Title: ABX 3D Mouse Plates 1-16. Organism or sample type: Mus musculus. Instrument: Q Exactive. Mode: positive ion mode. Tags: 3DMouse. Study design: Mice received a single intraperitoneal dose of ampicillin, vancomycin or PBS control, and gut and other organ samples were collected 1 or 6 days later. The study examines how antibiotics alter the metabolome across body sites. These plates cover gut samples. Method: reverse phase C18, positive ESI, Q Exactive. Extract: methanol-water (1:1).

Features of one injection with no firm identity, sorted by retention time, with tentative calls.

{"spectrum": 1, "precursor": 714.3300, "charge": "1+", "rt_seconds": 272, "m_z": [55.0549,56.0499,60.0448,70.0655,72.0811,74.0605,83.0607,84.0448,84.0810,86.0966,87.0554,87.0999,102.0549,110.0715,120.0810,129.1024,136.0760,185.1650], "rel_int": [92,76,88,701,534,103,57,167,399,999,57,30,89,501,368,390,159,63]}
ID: Low-mass fragments fit 136.0760 C8H10NO+, 129.1024 C6H13N2O+, 120.0810 C8H10N+, 110.0715 C5H8N3+, 102.0549 C4H8NO2+, 87.0554 C3H7N2O+, 86.0966 C5H12N+, 84.0810 C5H10N+, 84.0448 C4H6NO+, 83.0607 C4H7N2+, 74.0605 C3H8NO+, 72.0811 C4H10N+, 70.0655 C4H8N+, 60.0448 C2H6NO+, 56.0499 C3H6N+, 55.0549 C4H7+. Commonly read as 136.0760 (tyrosine immonium), 120.0810 (phenylalanine immonium), 110.0715 (histidine immonium), though other structures fit. Candidate ion formulas, none certain: C29H52N3O17+, score 0.08.

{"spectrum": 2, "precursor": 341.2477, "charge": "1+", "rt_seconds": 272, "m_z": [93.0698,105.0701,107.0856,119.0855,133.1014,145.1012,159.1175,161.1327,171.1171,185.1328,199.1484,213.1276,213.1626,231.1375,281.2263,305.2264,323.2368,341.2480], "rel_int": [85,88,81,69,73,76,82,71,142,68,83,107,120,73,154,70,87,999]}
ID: C23H33O2+; most likely C23H36O4 as [M+H-2H2O]+. No structure assigned. Likely class: Steroids and steroid derivatives. Confidence 0.85.
Assigned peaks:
  93.0698 C7H9+
  105.0701 C8H9+
  107.0856 C8H11+
  119.0855 C9H11+
  133.1014 C10H13+
  145.1012 C11H13+
  159.1175 C12H15+
  161.1327 C12H17+
  171.1171 C13H15+
  185.1328 C14H17+
  199.1484 C15H19+
  213.1276 C15H17O+
  231.1375 C15H19O2+
  281.2263 C21H29+ loss of C2H4O2
  305.2264 C23H29+ loss of 2 H2O
  323.2368 C23H31O+ loss of H2O
  341.2480 C23H33O2+ (precursor)
Chance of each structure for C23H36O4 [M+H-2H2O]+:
  CC(CC(=O)O)C1CCC2C3C=CC4CC(O)CCC4(C)C3CC(O)C12C 0.08
  CC(CC(=O)O)C1C=CC2C3C(O)CC4CC(O)CCC4(C)C3CCC12C (in silico) 0.03
  none of these 0.89

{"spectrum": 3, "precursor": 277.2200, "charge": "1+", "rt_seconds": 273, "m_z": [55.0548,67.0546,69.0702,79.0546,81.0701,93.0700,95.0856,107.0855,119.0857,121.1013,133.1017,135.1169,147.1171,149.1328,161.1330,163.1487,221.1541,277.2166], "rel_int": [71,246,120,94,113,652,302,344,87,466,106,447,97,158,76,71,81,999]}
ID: Low-mass fragments fit 69.0702 C5H9+, 67.0546 C5H7+, 55.0548 C4H7+. Candidate ion formulas, none certain: C15H33O2S+, score 0.13.

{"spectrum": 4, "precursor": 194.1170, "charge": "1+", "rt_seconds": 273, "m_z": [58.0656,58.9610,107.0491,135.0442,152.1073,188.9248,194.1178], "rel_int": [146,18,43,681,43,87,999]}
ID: Tentatively (4-carboxyphenyl)methyl-trimethylazanium, C[N+](C)(C)Cc1ccc(C(=O)O)cc1 (C11H16NO2, [M]+). Confidence 0.57.
Assigned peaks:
  58.0656 C3H8N+
  107.0491 C7H7O+ loss of C4H9NO
  135.0442 C8H7O2+ loss of C3H9N
  152.1073 C9H14NO+ loss of C2H2O
  194.1178 C11H16NO2+ (precursor)
Chance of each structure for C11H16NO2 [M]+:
  (4-carboxyphenyl)methyl-trimethylazanium, C[N+](C)(C)Cc1ccc(C(=O)O)cc1 0.57
  (3-carboxyphenyl)methyl-trimethylazanium, C[N+](C)(C)Cc1cccc(C(=O)O)c1 0.06
  none of these 0.37

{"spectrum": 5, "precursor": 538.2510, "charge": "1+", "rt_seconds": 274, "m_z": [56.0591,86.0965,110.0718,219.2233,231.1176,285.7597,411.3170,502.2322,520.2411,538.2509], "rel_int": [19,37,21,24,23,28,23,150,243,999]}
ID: Ion formula probably C30H34F2N3O4+. Confidence 0.50.
Assigned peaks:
  86.0965 C5H12N+
  502.2322 C30H30F2N3O2+ loss of 2 H2O
  520.2411 C30H32F2N3O3+ loss of H2O
  538.2509 C30H34F2N3O4+ (precursor)
Chance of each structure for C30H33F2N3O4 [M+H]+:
  CC(C)(O)c1ccc(CN2CCC(c3ccc4ncc(C5CCC(=O)NC5=O)cc4c3F)C(C)(O)C2)cc1F 0.07
  Cc1cccc(C(F)F)c1Oc1ccc(C(C)(C)O)cc1-c1cn(C)c(=O)c2[nH]c(C(=O)NC(C)(C)C)cc12 0.07
  none of these 0.86

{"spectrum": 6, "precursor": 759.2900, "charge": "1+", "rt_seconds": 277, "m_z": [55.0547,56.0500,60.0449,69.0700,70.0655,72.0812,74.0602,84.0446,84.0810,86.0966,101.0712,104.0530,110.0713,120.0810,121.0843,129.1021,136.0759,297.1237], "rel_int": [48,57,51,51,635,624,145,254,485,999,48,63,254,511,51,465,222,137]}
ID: Ion formula probably C39H43N4O12+. A better scan would help confirm this. Confidence 0.67.
Assigned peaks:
  55.0547 C4H7+
  56.0500 C3H6N+
  60.0449 C2H6NO+
  69.0700 C5H9+
  70.0655 C4H8N+
  72.0812 C4H10N+
  74.0602 C3H8NO+
  84.0446 C4H6NO+
  84.0810 C5H10N+
  86.0966 C5H12N+
  101.0712 C4H9N2O+
  110.0713 C5H8N3+
  120.0810 C8H10N+
  129.1021 C6H13N2O+
  136.0759 C8H10NO+
  297.1237 C17H17N2O3+

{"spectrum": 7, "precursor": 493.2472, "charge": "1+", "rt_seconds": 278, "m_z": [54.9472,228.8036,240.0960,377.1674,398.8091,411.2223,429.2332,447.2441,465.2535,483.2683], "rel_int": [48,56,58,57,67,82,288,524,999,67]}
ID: Mass differences fit CO to 465.2535. Candidate ion formulas, none certain: C24H37N4O5S+, score 0.23.

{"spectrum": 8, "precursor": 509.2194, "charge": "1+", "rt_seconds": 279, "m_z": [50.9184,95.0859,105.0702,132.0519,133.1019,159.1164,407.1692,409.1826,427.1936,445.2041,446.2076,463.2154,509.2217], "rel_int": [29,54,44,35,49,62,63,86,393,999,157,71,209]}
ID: Mass differences fit CH2O2 + H2O to 445.2041. Low-mass fragments fit 159.1164 C12H15+, 95.0859 C7H11+.

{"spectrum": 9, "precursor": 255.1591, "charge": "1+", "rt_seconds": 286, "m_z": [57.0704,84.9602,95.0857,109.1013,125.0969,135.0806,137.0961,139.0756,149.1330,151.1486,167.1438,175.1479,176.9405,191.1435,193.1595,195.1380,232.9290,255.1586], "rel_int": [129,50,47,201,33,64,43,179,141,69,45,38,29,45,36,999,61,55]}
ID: C14H23O4+; most likely C14H22O4 as [M+H]+. No structure assigned. Confidence 0.90.
Assigned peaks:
  57.0704 C4H9+
  95.0857 C7H11+
  109.1013 C8H13+
  135.0806 C9H11O+
  137.0961 C9H13O+
  139.0756 C8H11O2+
  149.1330 C11H17+
  151.1486 C11H19+
  167.1438 C11H19O+ loss of C3H4O3
  191.1435 C13H19O+ loss of CH2O2 + H2O
  195.1380 C12H19O2+ loss of C2H4O2
  255.1586 C14H23O4+ (precursor)

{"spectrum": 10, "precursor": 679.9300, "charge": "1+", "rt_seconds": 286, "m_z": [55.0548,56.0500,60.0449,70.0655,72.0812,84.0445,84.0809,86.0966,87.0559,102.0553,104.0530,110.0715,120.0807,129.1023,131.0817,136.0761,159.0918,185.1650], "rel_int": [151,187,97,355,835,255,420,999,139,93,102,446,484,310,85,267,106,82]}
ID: Low-mass fragments fit 159.0918 C10H11N2+, 136.0761 C8H10NO+, 131.0817 C5H11N2O2+, 129.1023 C6H13N2O+, 120.0807 C8H10N+, 110.0715 C5H8N3+, 102.0553 C4H8NO2+, 87.0559 C3H7N2O+, 86.0966 C5H12N+, 84.0809 C5H10N+, 84.0445 C4H6NO+, 72.0812 C4H10N+, 70.0655 C4H8N+, 60.0449 C2H6NO+, 56.0500 C3H6N+, 55.0548 C4H7+. Commonly read as 136.0761 (tyrosine immonium), 120.0807 (phenylalanine immonium), 110.0715 (histidine immonium), though other structures fit.

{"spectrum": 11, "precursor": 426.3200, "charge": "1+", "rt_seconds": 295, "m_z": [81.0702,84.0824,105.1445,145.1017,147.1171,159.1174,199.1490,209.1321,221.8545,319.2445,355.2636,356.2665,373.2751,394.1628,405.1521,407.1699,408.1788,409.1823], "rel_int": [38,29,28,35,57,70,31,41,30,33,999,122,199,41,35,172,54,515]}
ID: [M+NH4]+ of C24H40O5; probably cholic acid, CC(CCC(=O)O)C1CCC2C3C(O)CC4CC(O)CCC4(C)C3CC(O)C12C or a near isomer. Likely class: Steroids and steroid derivatives. Confidence 0.86.
Assigned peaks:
  147.1171 C11H15+
  159.1174 C12H15+
  209.1321 C16H17+
  355.2636 C24H35O2+ loss of H9NO3
  373.2751 C24H37O3+ loss of 2 H2O + NH3
Chance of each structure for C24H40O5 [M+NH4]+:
  cholic acid, CC(CCC(=O)O)C1CCC2C3C(O)CC4CC(O)CCC4(C)C3CC(O)C12C 0.38
  6a,12a-Dihydroxylithocholic acid, CC(CCC(=O)O)C1CCC2C3CC(O)C4CC(O)CCC4(C)C3CC(O)C12C 0.05
  avicholic acid, CC(CCC(=O)O)C1C(O)CC2C3C(O)CC4CC(O)CCC4(C)C3CCC21C 0.04
  none of these 0.53

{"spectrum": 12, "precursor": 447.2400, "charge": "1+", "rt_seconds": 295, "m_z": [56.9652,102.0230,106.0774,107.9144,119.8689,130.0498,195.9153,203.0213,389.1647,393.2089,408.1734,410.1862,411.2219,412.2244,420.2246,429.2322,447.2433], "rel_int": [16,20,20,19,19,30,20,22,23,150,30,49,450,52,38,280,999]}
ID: Mass differences fit 3 H2O to 393.2089. Low-mass fragments fit 130.0498 C5H8NO3+.

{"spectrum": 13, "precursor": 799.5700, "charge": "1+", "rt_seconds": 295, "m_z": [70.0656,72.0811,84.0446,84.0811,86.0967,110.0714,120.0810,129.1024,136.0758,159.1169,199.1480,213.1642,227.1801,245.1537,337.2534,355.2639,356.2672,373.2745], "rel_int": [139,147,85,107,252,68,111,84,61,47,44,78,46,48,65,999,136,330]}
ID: Low-mass fragments fit 136.0758 C8H10NO+, 129.1024 C6H13N2O+, 120.0810 C8H10N+, 110.0714 C5H8N3+, 86.0967 C5H12N+, 84.0811 C5H10N+, 84.0446 C4H6NO+, 72.0811 C4H10N+, 70.0656 C4H8N+. Commonly read as 86.0967 (leucine or isoleucine immonium), though other structures fit.

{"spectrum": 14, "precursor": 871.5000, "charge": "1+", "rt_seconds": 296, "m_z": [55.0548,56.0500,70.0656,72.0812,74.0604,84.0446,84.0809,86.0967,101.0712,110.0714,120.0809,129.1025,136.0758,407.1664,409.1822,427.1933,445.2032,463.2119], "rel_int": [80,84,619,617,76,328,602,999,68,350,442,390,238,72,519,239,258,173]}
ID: Low-mass fragments fit 136.0758 C8H10NO+, 129.1025 C6H13N2O+, 120.0809 C8H10N+, 110.0714 C5H8N3+, 101.0712 C4H9N2O+, 86.0967 C5H12N+, 84.0809 C5H10N+, 84.0446 C4H6NO+, 74.0604 C3H8NO+, 72.0812 C4H10N+, 70.0656 C4H8N+, 56.0500 C3H6N+, 55.0548 C4H7+. Commonly read as 136.0758 (tyrosine immonium), 120.0809 (phenylalanine immonium), 110.0714 (histidine immonium), though other structures fit.

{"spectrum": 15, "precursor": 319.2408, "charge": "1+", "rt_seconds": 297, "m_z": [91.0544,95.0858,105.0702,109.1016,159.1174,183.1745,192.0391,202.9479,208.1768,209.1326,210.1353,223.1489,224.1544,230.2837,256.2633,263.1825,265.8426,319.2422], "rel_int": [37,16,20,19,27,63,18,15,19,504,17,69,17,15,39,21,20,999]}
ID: Ion formula probably C24H31+. Confidence 0.69.
Assigned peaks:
  91.0544 C7H7+
  159.1174 C12H15+
  209.1326 C16H17+
  223.1489 C17H19+ loss of C7H12
  319.2422 C24H31+ (precursor)

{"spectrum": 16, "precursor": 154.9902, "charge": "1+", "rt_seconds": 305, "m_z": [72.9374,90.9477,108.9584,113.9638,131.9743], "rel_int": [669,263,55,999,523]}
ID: Likely inorganic or metal-containing ion. Confidence 0.80.

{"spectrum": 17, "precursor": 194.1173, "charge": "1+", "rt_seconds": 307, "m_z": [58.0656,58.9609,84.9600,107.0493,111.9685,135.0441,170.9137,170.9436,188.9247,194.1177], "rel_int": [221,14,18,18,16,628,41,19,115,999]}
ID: Tentatively (4-carboxyphenyl)methyl-trimethylazanium, C[N+](C)(C)Cc1ccc(C(=O)O)cc1 (C11H16NO2, [M]+). Confidence 0.56.
Assigned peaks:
  58.0656 C3H8N+
  135.0441 C8H7O2+ loss of C3H9N
  194.1177 C11H16NO2+ (precursor)
Chance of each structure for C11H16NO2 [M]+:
  (4-carboxyphenyl)methyl-trimethylazanium, C[N+](C)(C)Cc1ccc(C(=O)O)cc1 0.56
  (3-carboxyphenyl)methyl-trimethylazanium, C[N+](C)(C)Cc1cccc(C(=O)O)c1 0.06
  none of these 0.38

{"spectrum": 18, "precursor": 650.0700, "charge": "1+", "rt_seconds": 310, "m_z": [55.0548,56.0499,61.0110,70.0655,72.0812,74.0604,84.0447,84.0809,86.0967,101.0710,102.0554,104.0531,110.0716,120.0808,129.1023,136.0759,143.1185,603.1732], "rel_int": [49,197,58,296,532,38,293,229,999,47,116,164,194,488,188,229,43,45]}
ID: Low-mass fragments fit 136.0759 C8H10NO+, 129.1023 C6H13N2O+, 120.0808 C8H10N+, 110.0716 C5H8N3+, 102.0554 C4H8NO2+, 86.0967 C5H12N+, 84.0809 C5H10N+, 84.0447 C4H6NO+, 72.0812 C4H10N+, 70.0655 C4H8N+, 56.0499 C3H6N+. Commonly read as 136.0759 (tyrosine immonium), 120.0808 (phenylalanine immonium), 110.0716 (histidine immonium), though other structures fit.

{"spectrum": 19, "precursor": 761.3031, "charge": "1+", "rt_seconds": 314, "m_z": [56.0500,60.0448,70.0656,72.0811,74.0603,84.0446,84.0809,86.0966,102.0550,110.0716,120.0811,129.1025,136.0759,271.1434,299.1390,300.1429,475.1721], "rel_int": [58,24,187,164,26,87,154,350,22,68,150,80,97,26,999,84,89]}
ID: Ion formula probably C39H45N4O12+. Confidence 0.62.
Assigned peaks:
  56.0500 C3H6N+
  70.0656 C4H8N+
  72.0811 C4H10N+
  84.0446 C4H6NO+
  84.0809 C5H10N+
  86.0966 C5H12N+
  110.0716 C5H8N3+
  120.0811 C8H10N+
  129.1025 C6H13N2O+
  136.0759 C8H10NO+
  299.1390 C17H19N2O3+
  475.1721 C23H27N2O9+
Chance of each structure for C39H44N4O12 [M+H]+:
  Bilirubin glucuronide, C=CC1=C(C)C(=Cc2[nH]c(Cc3[nH]c(C=C4NC(=O)C(C)=C4C=C)c(C)c3CCC(=O)O)c(CCC(=O)OC3OC(C(=O)O)C(O)C(O)C3O)c2C)NC1=O 0.30
  mono(glucosyluronic acid)bilirubin, C=CC1=C(C)C(=Cc2[nH]c(Cc3[nH]c(C=C4NC(=O)C(C)=C4C=C)c(C)c3CCC(=O)OC3OC(C(=O)O)C(O)C(O)C3O)c(CCC(=O)O)c2C)NC1=O 0.15
  none of these 0.55

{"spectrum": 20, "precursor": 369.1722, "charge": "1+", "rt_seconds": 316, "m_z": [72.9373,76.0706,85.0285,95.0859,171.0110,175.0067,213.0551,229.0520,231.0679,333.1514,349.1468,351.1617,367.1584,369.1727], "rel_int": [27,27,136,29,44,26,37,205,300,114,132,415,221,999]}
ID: Probably not a sample metabolite as such: iron adduct ion, FeC18H33O4+. Confidence 0.64.

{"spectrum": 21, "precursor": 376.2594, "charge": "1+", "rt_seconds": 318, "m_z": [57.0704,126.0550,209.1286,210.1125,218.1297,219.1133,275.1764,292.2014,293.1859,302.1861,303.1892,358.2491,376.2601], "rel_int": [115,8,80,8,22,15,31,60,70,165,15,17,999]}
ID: Likely CC(C)(C)C(=O)Nc1cc(NC(=O)C(C)(C)C)cc(NC(=O)C(C)(C)C)c1 (C21H33N3O3, [M+H]+). Likely class: Benzene and substituted derivatives. Confidence 0.76.
Assigned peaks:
  57.0704 C4H9+
  126.0550 C6H8NO2+
  209.1286 C11H17N2O2+
  210.1125 C11H16NO3+
  218.1297 C12H16N3O+
  219.1133 C12H15N2O2+
  275.1764 C16H23N2O2+
  292.2014 C16H26N3O2+ loss of C5H8O
  293.1859 C16H25N2O3+ loss of C5H9N
  302.1861 C17H24N3O2+ loss of C4H10O
  358.2491 C21H32N3O2+ loss of H2O
  376.2601 C21H34N3O3+ (precursor)
Chance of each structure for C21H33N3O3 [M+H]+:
  CC(C)(C)C(=O)Nc1cc(NC(=O)C(C)(C)C)cc(NC(=O)C(C)(C)C)c1 0.76
  none of these 0.24

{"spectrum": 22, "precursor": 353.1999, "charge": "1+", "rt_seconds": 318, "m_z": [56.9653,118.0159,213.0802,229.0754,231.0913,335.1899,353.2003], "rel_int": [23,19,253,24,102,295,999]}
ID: Likely metal adduct ion. Confidence 0.64.

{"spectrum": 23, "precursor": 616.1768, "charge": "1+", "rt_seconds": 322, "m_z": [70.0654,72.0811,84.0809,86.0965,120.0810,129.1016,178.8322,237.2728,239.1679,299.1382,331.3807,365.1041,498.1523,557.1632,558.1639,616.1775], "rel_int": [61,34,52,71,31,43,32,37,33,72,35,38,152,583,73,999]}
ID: Low-mass fragments fit 120.0810 C8H10N+, 86.0965 C5H12N+, 84.0809 C5H10N+, 72.0811 C4H10N+, 70.0654 C4H8N+.

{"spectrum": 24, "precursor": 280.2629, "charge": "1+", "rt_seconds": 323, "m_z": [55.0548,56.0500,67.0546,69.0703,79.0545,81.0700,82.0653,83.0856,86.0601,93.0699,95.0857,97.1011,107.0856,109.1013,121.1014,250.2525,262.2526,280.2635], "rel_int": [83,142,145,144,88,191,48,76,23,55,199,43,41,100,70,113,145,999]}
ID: A weak lead: SPB 18:2;O2, C18H35NO2, [M+H-H2O]+. Confidence 0.67.
Assigned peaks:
  55.0548 C4H7+
  56.0500 C3H6N+
  67.0546 C5H7+
  69.0703 C5H9+
  79.0545 C6H7+
  81.0700 C6H9+
  82.0653 C5H8N+
  83.0856 C6H11+
  86.0601 C4H8NO+
  93.0699 C7H9+
  95.0857 C7H11+
  97.1011 C7H13+
  107.0856 C8H11+
  109.1013 C8H13+
  121.1014 C9H13+
  250.2525 C17H32N+ loss of CH2O
  262.2526 C18H32N+ loss of H2O
  280.2635 C18H34NO+ (precursor)

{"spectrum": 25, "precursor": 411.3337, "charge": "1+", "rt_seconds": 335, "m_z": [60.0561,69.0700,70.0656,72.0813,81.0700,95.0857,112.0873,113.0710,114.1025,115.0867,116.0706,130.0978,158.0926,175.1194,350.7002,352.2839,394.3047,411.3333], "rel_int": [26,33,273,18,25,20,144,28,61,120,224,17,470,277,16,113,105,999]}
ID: A weak lead: FA 16:1 amide of arginine, C22H42N4O3, [M+H]+. Confidence 0.79.
Assigned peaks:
  69.0700 C5H9+
  70.0656 C4H8N+
  81.0700 C6H9+
  95.0857 C7H11+
  112.0873 C5H10N3+
  113.0710 C5H9N2O+
  114.1025 C5H12N3+
  115.0867 C5H11N2O+
  116.0706 C5H10NO2+
  158.0926 C6H12N3O2+
  175.1194 C6H15N4O2+
  411.3333 C22H43N4O3+ (precursor)
